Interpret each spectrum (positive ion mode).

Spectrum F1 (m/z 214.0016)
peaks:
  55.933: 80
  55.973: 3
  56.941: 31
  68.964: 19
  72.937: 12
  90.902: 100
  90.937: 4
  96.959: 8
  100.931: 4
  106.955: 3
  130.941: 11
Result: Reads as inorganic or metal-containing ion. (p = 0.80). Eluted at 0.5 min.

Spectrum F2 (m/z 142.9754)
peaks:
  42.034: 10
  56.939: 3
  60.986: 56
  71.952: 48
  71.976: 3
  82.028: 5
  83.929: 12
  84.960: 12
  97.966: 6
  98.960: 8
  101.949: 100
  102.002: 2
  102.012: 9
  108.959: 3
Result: Reads as inorganic or metal-containing ion. (p = 0.80). Eluted at 0.6 min.

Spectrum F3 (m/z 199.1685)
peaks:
  43.053: 72  # C3H7+
  69.069: 100  # C5H9+
  112.990: 30
  113.040: 2
  151.130: 10
Result: Likely formula C12H22O2 ([M+H]+, ion C12H23O2+). (p = 0.79). Eluted at 4.1 min.
Candidates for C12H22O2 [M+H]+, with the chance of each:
  5-Dodecanolide, CCCCCCCC1CCCC(=O)O1: 33%
  other: 67%

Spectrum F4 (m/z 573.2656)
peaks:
  55.053: 17  # C4H7+
  57.070: 100  # C4H9+
  83.049: 19  # C5H7O+
  84.958: 2
  89.058: 5
  109.100: 6
  127.110: 32
  127.132: 3
  134.953: 17
  137.057: 6  # C6H10NaO2+
  177.051: 12  # C8H10NaO3+
  209.081: 28  # C11H13O4+
  237.142: 6
  303.160: 26  # C18H23O4+
  362.092: 7
Result: [M+Na]+ of C29H42O10; best candidate, uncertain: Neohelmanthicin B, CC=C(C)C(=O)OC(c1cc(OC)c2c(c1)OCO2)C(C)OC(=O)C(C)(O)C(C)OC(=O)CCCCCCC. (p = 0.63). Eluted at 4.5 min.
Candidates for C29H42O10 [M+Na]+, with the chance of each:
  Neohelmanthicin B, CC=C(C)C(=O)OC(c1cc(OC)c2c(c1)OCO2)C(C)OC(=O)C(C)(O)C(C)OC(=O)CCCCCCC: 63%
  other: 37%

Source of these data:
Organism or sample type: Thapsia garganica
Preparation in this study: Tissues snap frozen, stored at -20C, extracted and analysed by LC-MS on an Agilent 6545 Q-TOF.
Title: Thapsia Chemical Defense
Keywords: Thapsia, Chemical defense, Thapsigargin, Nortrilobolide
Repository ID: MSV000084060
